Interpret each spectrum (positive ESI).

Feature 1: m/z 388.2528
84.0793 | 10; 89.0586 | 100 (C4H9O2+); 133.0848 | 87 (C6H13O3+); 174.1113 | 41 (C8H16NO3+); 177.1109 | 20 (C8H17O4+);
200.1218 | 10; 282.1425 | 10; 327.2021 | 15 (C14H31O8+ (loss of C2H7NO))
ID: The ion is C16H38NO9+. Likely class: Organooxygen compounds. A better scan would help confirm this. Estimated probability 0.96. Retention time: 2.9 min.

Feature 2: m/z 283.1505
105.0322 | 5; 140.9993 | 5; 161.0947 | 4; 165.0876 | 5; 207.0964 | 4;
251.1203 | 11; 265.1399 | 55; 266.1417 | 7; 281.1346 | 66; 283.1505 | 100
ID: Ion formula probably C13H24NaO5+. Retention time: 2.9 min.

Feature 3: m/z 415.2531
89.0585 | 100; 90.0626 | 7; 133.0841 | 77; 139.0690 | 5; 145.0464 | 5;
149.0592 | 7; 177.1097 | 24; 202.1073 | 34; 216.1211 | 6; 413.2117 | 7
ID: The ion is C18H39O10+. A better scan would help confirm this. Some main peaks are unassigned, so the spectrum may be mixed. Retention time: 3.0 min.

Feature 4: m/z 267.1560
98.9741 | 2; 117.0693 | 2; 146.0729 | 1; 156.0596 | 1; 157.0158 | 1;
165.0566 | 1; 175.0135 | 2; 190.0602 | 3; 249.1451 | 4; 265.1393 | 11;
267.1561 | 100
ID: Ion formula probably C13H24NaO4+. A better scan would help confirm this. Retention time: 3.1 min.

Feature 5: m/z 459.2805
87.0444 | 10 (C4H7O2+); 89.0581 | 100 (C4H9O2+ from *CCOCCO); 123.1160 | 5 (C9H15+); 131.0680 | 6; 133.0849 | 80 (C6H13O3+ from *CCOCCOCCO);
134.0891 | 13; 177.1099 | 12; 178.1146 | 3; 189.0739 | 4; 217.0710 | 4 (C9H13O6+);
233.0761 | 4; 235.0895 | 5; 246.1314 | 13; 267.1539 | 3
ID: Likely decaethylene glycol, OCCOCCOCCOCCOCCOCCOCCOCCOCCOCCO (C20H42O11, [M+H]+). Likely class: Organooxygen compounds. A better scan would help confirm this. Estimated probability 0.79. Retention time: 3.1 min.
Chance of each structure for C20H42O11 [M+H]+: 0.79 decaethylene glycol, OCCOCCOCCOCCOCCOCCOCCOCCOCCOCCO | 0.21 none of these

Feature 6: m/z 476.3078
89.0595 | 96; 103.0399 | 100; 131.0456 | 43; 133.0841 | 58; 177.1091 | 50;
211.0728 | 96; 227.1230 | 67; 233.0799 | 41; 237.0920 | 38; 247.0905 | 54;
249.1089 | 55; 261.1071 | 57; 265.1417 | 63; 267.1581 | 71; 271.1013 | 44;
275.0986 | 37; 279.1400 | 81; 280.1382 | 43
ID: Ion formula probably C20H46NO11+. A better scan would help confirm this. Some main peaks are unassigned, so the spectrum may be mixed. Retention time: 3.2 min.

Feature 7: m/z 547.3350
87.0439 | 10 (C4H7O2+); 89.0589 | 93 (C4H9O2+ from *CCOCCO); 90.0624 | 7; 123.0415 | 3; 131.0685 | 4;
133.0855 | 100 (C6H13O3+ from *CCOCCOCCO); 134.0893 | 8; 175.0987 | 4 (C8H15O4+); 177.1127 | 28 (C8H17O4+ from *CCOCCOCCOCCO); 181.0488 | 8 (C9H9O4+);
231.0601 | 6; 233.0780 | 6; 283.1510 | 6 (C22H19+); 291.1176 | 5; 293.1361 | 6;
307.1526 | 5; 337.1049 | 20; 338.1087 | 8; 365.1363 | 4; 503.3088 | 3;
545.1992 | 6
ID: Likely dodecaethylene glycol, OCCOCCOCCOCCOCCOCCOCCOCCOCCOCCOCCOCCO (C24H50O13, [M+H]+). Estimated probability 0.77. Retention time: 3.3 min.
Chance of each structure for C24H50O13 [M+H]+: 0.77 dodecaethylene glycol, OCCOCCOCCOCCOCCOCCOCCOCCOCCOCCOCCOCCO | 0.23 none of these

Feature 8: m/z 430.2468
84.0799 | 4 (C5H10N+ tetrahydropyridinium (piperidine type)); 99.0439 | 4 (C5H7O2+); 102.0890 | 6; 115.0389 | 9 (C5H7O3+ from *C(=O)CCC(=O)OC); 123.1158 | 16 (C9H15+);
124.1194 | 4; 159.0650 | 32 (C7H11O4+ from *CCOC(=O)CCC(=O)OC); 176.0916 | 5 (C7H14NO4+); 216.1232 | 100 (C10H18NO4+); 217.1247 | 11;
242.1407 | 6 (C12H20NO4+ (loss of C9H16O4)); 267.1579 | 7 (C15H23O4+ (loss of C6H13NO4)); 430.2466 | 7 (precursor)
ID: Likely COC(=O)CCC(=O)OCCN1C(C)(C)CC(OC(=O)CCC(=O)OC)CC1(C)C (C21H35NO8, [M+H]+). Likely class: Carboxylic acids and derivatives. Estimated probability 0.78. Retention time: 3.5 min.
Chance of each structure for C21H35NO8 [M+H]+: 0.78 COC(=O)CCC(=O)OCCN1C(C)(C)CC(OC(=O)CCC(=O)OC)CC1(C)C | 0.22 none of these

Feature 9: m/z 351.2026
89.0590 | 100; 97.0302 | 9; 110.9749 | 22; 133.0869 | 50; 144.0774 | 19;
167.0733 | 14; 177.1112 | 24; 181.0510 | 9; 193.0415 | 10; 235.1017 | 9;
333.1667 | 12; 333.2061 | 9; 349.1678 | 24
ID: Small ions: 97.0302 C5H5O2+, 89.0590 C4H9O2+. Retention time: 3.5 min.

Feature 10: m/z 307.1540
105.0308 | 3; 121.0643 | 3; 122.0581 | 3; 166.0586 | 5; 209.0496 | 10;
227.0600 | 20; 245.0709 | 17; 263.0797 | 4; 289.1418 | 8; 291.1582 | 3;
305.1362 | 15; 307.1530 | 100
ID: Ion C15H24NaO5+, likely [M+Na]+ of C15H24O5; structure open. Retention time: 3.5 min.

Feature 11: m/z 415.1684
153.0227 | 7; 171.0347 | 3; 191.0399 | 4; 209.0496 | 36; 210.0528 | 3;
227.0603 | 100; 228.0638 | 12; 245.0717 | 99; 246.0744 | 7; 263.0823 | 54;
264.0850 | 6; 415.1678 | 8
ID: Likely metal adduct ion. A better scan would help confirm this. Estimated probability 0.65. Retention time: 3.6 min.

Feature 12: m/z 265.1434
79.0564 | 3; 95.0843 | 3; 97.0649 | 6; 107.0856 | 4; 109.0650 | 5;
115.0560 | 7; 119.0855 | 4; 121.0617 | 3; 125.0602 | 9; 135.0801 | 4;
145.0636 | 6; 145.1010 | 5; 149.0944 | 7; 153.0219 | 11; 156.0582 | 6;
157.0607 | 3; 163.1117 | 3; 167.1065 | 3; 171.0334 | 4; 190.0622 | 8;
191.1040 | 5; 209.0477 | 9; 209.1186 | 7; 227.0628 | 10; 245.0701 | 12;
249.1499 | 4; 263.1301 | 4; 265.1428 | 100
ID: Ion formula probably C15H21O4+. Retention time: 3.6 min.

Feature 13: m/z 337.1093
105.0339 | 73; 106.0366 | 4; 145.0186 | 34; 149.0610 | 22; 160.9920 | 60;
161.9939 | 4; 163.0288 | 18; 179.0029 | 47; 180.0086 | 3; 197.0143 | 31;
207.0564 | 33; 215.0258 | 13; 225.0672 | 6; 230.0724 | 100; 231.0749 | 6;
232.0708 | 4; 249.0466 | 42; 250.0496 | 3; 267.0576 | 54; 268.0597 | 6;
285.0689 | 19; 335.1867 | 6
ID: Candidate ion formulas, none certain: C11H22N4O4PS+ 0.43. Retention time: 3.7 min.

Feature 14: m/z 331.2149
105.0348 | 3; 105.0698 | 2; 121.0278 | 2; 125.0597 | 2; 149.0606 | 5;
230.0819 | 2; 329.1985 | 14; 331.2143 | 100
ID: Candidate ion formulas, none certain: C18H27N4O2+ 0.31. Retention time: 3.8 min.

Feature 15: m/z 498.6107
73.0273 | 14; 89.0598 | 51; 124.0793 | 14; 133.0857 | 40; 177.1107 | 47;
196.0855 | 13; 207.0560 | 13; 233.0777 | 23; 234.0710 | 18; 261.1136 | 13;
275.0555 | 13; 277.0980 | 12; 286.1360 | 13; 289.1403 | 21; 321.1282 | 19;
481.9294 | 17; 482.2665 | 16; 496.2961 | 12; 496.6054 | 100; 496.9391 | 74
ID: Small ions: 89.0598 C4H9O2+, 73.0273 C3H5O2+. Retention time: 4.2 min.

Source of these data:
Organism: Homo sapiens
Instrument: maXis
Material: rectal swab
Clinical group: pregnant
Treatment: after probiotic supplement
Method: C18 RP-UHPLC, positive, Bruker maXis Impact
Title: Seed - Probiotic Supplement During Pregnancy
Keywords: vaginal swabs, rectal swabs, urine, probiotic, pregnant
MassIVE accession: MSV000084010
